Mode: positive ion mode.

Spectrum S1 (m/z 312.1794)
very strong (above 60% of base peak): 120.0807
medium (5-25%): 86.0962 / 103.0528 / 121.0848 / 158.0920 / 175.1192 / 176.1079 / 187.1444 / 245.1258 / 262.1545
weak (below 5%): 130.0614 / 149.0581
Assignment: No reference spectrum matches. No formula scored well. By mass alone: 120.0807 C8H10N+, 86.0962 C5H12N+. Possible markers: 120.0807 (phenylalanine immonium). Observed at 157 s.

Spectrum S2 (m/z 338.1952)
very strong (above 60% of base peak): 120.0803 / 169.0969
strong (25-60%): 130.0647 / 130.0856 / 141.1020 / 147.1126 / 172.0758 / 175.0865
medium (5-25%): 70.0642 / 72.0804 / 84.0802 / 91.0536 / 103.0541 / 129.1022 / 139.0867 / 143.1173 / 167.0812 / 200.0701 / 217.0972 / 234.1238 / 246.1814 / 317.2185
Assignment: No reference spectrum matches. No formula scored well. By mass alone: 147.1126 C6H15N2O2+, 143.1173 C7H15N2O+, 141.1020 C7H13N2O+, 139.0867 C7H11N2O+, 130.0856 C6H12NO2+, 130.0647 C9H8N+, 129.1022 C6H13N2O+, 120.0803 C8H10N+, 103.0541 C8H7+, 91.0536 C7H7+, 84.0802 C5H10N+, 72.0804 C4H10N+. Possible markers: 130.0647 (indole methylene), 120.0803 (phenylalanine immonium), 91.0536 (benzyl or tropylium). Observed at 160 s.

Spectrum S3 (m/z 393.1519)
very strong (above 60% of base peak): 216.0878 [C10H10N5O+]
strong (25-60%): 240.0878 [C12H10N5O+] / 300.1091 [C14H14N5O3+ (loss of C2H7NO3)]
medium (5-25%): 204.0870 / 217.0904 / 230.1043 [C13H14N2O2+•] / 241.0943 / 246.0985 [C11H12N5O2+] / 301.1124
weak (below 5%): 268.0813 / 272.1123 [C12H18NO6+] / 393.1523 [C16H21N6O6+ (precursor)]
Assignment: Tentatively COC(=O)NC(C(=O)OC)C(O)Cc1c(C)nc2n(C)c3nc[nH]c3c(=O)n12 (C16H20N6O6, [M+H]+). Observed at 165 s.
Ranked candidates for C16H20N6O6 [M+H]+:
  COC(=O)NC(C(=O)OC)C(O)Cc1c(C)nc2n(C)c3nc[nH]c3c(=O)n12 0.66
  COC(=O)NC(CC(O)c1c(C)nc2n(C)c3nc[nH]c3c(=O)n12)C(=O)OC (in silico) 0.03
  not listed 0.31

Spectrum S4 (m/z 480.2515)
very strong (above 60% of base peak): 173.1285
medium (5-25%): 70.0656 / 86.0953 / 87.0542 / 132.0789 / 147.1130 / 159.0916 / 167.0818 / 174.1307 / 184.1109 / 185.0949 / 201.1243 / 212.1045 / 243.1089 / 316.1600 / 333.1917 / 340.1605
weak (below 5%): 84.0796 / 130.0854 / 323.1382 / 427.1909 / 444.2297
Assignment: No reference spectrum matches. No formula scored well. By mass alone: 173.1285 C8H17N2O2+, 159.0916 C10H11N2+. Observed at 170 s.

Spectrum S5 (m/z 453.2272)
very strong (above 60% of base peak): 328.2117 [C17H30NO5+] / 453.2267 [C19H37N2O8S+ (precursor)]
strong (25-60%): 85.0280 [C4H5O2+] / 126.0216 [C2H8NO3S+] / 139.1122 [C9H15O+] / 185.1177 [C10H17O3+]
medium (5-25%): 86.0965 [C5H12N+] / 120.0795 / 121.1003 [C9H13+] / 144.1023 [C7H14NO2+] / 157.1229 [C9H17O2+] / 159.0921 [C10H11N2+] / 167.1080 / 200.1375 / 203.1280 [C10H19O4+] / 241.1447 [C16H19NO+•] / 269.1390 / 274.1103 [C12H20NO4S+] / 287.1512 [C17H21NO3+•] / 292.1225 / 327.2299 / 329.2152
Assignment: Ion C19H37N2O8S+, likely [M+H]+ of C19H36N2O8S; structure open. Observed at 177 s.
Ranked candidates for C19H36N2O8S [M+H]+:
  C[N+](C)(C)CC(CC(=O)[O-])OC(=O)CCCCCCCCC(=O)NCCS(=O)(=O)O (in silico) 0.21
  not listed 0.79

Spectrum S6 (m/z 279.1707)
very strong (above 60% of base peak): 120.0808 [C8H10N+]
medium (5-25%): 86.0954 [C5H12N+] / 103.0542 [C8H7+] / 137.0959 [C9H13O+] / 166.0877 / 265.0872
weak (below 5%): 264.0749
Assignment: Tentatively H-Phe-Leu-OH, CC(C)CC(NC(=O)C(N)Cc1ccccc1)C(=O)O or a related isomer (C15H22N2O3, [M+H]+). Observed at 178 s.

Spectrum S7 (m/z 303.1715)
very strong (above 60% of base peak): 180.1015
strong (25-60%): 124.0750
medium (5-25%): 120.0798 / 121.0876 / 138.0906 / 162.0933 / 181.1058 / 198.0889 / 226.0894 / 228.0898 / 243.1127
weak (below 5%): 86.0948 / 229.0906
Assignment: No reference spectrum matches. Formula candidates: C17H23N2O3+ 0.09. By mass alone: 138.0906 C8H12NO+, 124.0750 C7H10NO+. Observed at 181 s.

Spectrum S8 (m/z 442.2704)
very strong (above 60% of base peak): 206.1174 [C12H16NO2+]
medium (5-25%): 72.0790 / 107.0477 [C5H5N3+•] / 205.1342 / 207.1205 / 220.1328 [C13H18NO2+] / 276.2057 [C16H26N3O+] / 277.1920 / 294.2166 [C16H28N3O2+] / 425.2411 [C25H33N2O4+ (loss of NH3)] / 442.2679 [C25H36N3O4+ (precursor)]
Assignment: Ion C25H36N3O4+, likely [M+H]+ of C25H35N3O4; structure open. Observed at 183 s.
Ranked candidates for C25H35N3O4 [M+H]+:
  NCCCCN(CCCNC(=O)CCc1ccc(O)cc1)C(=O)CCc1ccc(O)cc1 (in silico) 0.11
  O=C(CCc1ccc(O)cc1)NCCCCNCCCNC(=O)CCc1ccc(O)cc1 (in silico) 0.05
  not listed 0.84

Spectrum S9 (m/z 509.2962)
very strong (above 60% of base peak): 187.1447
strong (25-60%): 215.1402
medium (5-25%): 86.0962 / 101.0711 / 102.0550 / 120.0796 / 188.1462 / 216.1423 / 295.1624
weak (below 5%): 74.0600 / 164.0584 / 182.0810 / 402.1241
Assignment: Ion C25H41N4O7+, likely [M+H]+ of C25H40N4O7; structure open. Observed at 186 s.

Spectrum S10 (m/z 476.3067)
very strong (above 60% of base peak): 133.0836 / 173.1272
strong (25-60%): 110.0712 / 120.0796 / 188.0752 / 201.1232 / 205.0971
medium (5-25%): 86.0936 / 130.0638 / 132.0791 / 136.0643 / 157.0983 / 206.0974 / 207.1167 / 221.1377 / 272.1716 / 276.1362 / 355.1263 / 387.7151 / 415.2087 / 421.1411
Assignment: Best ion formula, uncertain: C20H46NO11+. A better scan would help confirm this. Much of the strong signal is not assigned to this ion. Observed at 186 s.

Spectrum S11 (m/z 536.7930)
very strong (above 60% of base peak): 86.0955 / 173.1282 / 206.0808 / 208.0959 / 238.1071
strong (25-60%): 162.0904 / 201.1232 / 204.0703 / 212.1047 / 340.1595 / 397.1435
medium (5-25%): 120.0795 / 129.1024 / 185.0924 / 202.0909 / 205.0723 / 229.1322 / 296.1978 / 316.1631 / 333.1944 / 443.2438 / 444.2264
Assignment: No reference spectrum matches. No formula scored well. By mass alone: 173.1282 C8H17N2O2+, 129.1024 C6H13N2O+. Observed at 196 s.

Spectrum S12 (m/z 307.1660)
very strong (above 60% of base peak): 136.0750 [C8H10NO+] / 164.0708 [C9H10NO2+]
strong (25-60%): 138.0911 [C8H12NO+]
medium (5-25%): 110.0703 / 120.0799 [C8H10N+] / 122.0603 [C7H8NO+] / 123.0681 / 124.0768 / 129.1011 [C6H13N2O+] / 137.0780 / 152.0718 / 164.1187 / 165.0750 / 209.1372
weak (below 5%): 70.0628 / 84.0806 [C5H10N+]
Assignment: Best ion formula, uncertain: C16H23N2O4+. A better scan would help confirm this. Observed at 198 s.

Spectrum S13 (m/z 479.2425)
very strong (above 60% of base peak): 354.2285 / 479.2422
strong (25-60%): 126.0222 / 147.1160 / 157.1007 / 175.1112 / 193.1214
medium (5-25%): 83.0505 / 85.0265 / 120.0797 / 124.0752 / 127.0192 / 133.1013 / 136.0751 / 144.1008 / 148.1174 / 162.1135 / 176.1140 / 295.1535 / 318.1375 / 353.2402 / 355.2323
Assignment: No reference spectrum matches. No formula scored well. By mass alone: 157.1007 C12H13+, 147.1160 C11H15+, 136.0751 C8H10NO+, 133.1013 C10H13+, 124.0752 C7H10NO+. Observed at 203 s.

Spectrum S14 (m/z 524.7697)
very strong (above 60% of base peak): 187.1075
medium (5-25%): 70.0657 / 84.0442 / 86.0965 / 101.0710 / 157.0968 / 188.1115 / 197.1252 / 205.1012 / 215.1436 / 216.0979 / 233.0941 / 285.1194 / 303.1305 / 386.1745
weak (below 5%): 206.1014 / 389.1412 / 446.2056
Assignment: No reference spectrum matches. No formula scored well. By mass alone: 157.0968 C7H13N2O2+, 101.0710 C4H9N2O+, 86.0965 C5H12N+, 84.0442 C4H6NO+. Observed at 204 s.

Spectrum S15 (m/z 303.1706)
very strong (above 60% of base peak): 180.1023 [C10H14NO2+]
strong (25-60%): 124.0762 [C7H10NO+]
medium (5-25%): 120.0817 / 121.0851 [C5H13O3+] / 131.0862 [C10H11+] / 136.0763 [C8H10NO+] / 138.0898 / 162.0916 [C10H12NO+] / 164.0689 / 181.1053 / 191.1038
weak (below 5%): 91.0528 / 125.0771 / 163.1103
Assignment: Best ion formula, uncertain: C17H23N2O3+. Possibly formed in the source. Observed at 207 s.

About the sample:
Organism or sample type: Acinonyx jubatus
Instrument: maXis
Preparation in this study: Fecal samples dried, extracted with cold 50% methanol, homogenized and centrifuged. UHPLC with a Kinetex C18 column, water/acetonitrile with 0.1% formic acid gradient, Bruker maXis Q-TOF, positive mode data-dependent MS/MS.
Sample: method: C18 UHPLC, maXis Q-TOF, positive mode; material: feces; extract: 50% methanol; treatment: beef-only diet
Dataset: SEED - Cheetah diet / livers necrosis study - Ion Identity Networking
Keywords: cheetah, liver, diet, food, fecal
